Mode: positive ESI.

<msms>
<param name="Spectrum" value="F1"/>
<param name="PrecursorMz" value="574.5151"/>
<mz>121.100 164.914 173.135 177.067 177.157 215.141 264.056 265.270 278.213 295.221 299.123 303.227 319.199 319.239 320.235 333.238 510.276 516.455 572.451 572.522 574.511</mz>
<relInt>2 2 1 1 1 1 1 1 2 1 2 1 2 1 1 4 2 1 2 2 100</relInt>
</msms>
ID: The ion is C35H69NNaO3+. Another ion of the same compound would help confirm this. Retention 579 s.

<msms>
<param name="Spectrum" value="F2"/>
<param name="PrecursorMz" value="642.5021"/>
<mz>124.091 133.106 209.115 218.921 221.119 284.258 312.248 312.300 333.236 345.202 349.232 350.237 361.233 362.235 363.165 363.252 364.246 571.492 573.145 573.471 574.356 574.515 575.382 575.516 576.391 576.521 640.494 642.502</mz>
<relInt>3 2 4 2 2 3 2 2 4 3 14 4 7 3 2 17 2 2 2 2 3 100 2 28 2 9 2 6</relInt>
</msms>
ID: Likely inorganic or metal-containing ion. This scan alone may not settle the call. Estimated probability 0.74. Retention 580 s.

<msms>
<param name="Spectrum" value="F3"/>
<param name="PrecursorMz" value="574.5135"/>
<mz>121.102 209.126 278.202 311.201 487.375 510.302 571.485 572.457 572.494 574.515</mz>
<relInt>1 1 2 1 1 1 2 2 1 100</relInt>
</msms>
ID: The ion is C35H69NNaO3+. Another ion of the same compound would help confirm this. Retention 581 s.

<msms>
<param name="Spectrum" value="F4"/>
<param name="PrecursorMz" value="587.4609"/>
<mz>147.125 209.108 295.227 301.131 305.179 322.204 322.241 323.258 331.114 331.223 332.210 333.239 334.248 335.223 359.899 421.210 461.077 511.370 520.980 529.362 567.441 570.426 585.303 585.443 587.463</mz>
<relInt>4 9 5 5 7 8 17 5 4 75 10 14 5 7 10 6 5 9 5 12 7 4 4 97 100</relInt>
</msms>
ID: Best ion formula, uncertain: C35H64NaO5+. This scan alone may not settle the call. Retention 582 s.

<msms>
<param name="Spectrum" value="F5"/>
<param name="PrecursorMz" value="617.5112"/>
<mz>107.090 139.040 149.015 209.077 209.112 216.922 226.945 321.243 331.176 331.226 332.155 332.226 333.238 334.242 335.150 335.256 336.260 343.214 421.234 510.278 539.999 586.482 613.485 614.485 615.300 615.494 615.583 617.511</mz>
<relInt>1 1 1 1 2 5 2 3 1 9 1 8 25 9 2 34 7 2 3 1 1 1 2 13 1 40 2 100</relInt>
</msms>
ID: Fragment formulas: 321.243 C20H33O3+, 209.112 C10H18NaO3+. Best ion formula, uncertain: C37H70NaO5+. Retention 583 s.

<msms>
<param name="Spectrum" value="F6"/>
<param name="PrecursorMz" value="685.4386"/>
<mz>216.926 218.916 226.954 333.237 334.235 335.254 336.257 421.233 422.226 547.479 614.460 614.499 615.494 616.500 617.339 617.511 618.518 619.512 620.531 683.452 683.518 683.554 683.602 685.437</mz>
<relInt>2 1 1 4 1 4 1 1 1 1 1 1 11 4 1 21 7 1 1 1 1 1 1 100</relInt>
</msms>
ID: The ion is C42H63NaO4P+. Another ion of the same compound would help confirm this. Retention 589 s.

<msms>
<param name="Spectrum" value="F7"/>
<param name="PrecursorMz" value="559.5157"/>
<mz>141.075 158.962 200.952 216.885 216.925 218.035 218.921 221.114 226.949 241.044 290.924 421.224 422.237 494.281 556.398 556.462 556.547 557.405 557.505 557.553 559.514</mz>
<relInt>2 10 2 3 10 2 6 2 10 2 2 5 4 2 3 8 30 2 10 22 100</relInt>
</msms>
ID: Likely inorganic or metal-containing ion. This scan alone may not settle the call. Estimated probability 0.78. Retention 591 s.

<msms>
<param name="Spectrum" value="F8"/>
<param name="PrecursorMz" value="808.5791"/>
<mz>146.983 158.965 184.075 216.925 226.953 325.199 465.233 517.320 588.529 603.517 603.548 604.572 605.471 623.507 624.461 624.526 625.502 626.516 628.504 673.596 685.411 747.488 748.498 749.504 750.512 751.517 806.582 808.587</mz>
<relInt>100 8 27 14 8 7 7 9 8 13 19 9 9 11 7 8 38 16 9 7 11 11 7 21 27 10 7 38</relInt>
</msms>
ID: Tentatively the lipid PC 38:5 (C46H82NO8P, [M+H]+). Estimated probability 0.59. Retention 601 s.

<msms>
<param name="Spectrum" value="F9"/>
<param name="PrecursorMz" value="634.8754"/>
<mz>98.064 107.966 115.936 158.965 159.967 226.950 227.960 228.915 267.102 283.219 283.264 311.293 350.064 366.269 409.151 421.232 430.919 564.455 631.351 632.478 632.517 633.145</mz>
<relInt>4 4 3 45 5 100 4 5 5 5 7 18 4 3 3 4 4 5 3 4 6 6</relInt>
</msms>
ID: Likely inorganic or metal-containing ion. Estimated probability 0.80. Retention 617 s.

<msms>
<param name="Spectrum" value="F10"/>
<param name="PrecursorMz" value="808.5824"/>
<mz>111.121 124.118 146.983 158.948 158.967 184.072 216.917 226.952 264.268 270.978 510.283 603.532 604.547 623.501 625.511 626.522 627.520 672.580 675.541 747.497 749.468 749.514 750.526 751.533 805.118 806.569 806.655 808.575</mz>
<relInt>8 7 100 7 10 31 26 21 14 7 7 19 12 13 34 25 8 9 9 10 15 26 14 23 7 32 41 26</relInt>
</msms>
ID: Fragment formulas: 184.072 C5H15NO4P+, 146.983 C4H4O4P+. Probably PC 38:5, C46H82NO8P, as [M+H]+. Estimated probability 0.76. Retention 617 s.

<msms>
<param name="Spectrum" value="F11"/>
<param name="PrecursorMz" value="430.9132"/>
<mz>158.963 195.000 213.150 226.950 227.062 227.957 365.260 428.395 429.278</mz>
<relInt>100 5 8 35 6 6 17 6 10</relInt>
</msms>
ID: Reads as salt cluster ion (C6O6F9Na4+). Estimated probability 0.95. Retention 620 s.

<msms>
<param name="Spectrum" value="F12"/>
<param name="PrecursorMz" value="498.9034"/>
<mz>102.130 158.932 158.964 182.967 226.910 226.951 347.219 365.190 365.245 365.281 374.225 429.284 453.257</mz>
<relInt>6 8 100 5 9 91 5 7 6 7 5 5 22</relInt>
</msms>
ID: Reads as salt cluster ion (C7H3O10F6Na6+). Estimated probability 0.59. Retention 636 s.

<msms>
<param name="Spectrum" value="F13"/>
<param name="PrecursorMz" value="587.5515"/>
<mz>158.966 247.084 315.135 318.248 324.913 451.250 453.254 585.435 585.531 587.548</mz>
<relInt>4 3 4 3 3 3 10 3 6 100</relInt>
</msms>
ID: Likely inorganic or metal-containing ion. This scan alone may not settle the call. Estimated probability 0.76. Retention 637 s.

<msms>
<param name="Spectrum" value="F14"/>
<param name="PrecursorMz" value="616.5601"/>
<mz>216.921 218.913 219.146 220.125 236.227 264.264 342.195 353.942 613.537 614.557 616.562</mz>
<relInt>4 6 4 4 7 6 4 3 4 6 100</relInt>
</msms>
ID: Best ion formula, uncertain: C40H74NO3+. This scan alone may not settle the call. Retention 638 s.

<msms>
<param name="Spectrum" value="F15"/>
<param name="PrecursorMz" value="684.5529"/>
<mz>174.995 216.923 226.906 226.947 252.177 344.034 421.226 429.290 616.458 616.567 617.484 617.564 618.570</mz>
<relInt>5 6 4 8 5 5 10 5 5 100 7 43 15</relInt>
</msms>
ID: Likely inorganic or metal-containing ion. Estimated probability 0.80. Retention 640 s.

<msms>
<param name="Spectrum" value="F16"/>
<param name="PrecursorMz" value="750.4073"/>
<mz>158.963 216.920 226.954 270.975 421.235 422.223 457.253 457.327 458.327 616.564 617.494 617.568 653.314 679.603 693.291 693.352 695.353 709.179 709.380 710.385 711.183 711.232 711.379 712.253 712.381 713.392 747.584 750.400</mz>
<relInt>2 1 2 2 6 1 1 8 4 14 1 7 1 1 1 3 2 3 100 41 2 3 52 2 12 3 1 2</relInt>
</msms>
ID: Ranked ion formulas (unconfirmed): C39H60NO13+, score 0.13. Retention 640 s.

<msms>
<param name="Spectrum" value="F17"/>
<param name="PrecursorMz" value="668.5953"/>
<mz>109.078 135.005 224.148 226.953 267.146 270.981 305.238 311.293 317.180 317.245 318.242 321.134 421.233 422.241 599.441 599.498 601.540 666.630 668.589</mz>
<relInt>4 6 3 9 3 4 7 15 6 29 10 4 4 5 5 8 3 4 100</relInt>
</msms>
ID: Best ion formula, uncertain: C44H78NO3+. This scan alone may not settle the call. Retention 643 s.

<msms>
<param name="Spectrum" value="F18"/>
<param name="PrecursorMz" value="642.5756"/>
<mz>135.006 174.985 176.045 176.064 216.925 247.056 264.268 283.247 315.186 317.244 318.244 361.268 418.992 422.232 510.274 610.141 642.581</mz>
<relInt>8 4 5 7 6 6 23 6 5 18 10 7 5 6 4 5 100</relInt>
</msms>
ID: Tentatively the lipid Cer 42:5;O2 (C42H75NO3, [M+H]+). This scan alone may not settle the call. Estimated probability 0.68. Retention 645 s.

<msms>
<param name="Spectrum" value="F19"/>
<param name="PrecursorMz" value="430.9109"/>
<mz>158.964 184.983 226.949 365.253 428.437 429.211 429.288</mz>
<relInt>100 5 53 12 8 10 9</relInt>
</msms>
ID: Likely inorganic or metal-containing ion. Estimated probability 0.80. Retention 653 s.

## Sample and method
Source given for the study: animalia
Instrument: maXis
Preparation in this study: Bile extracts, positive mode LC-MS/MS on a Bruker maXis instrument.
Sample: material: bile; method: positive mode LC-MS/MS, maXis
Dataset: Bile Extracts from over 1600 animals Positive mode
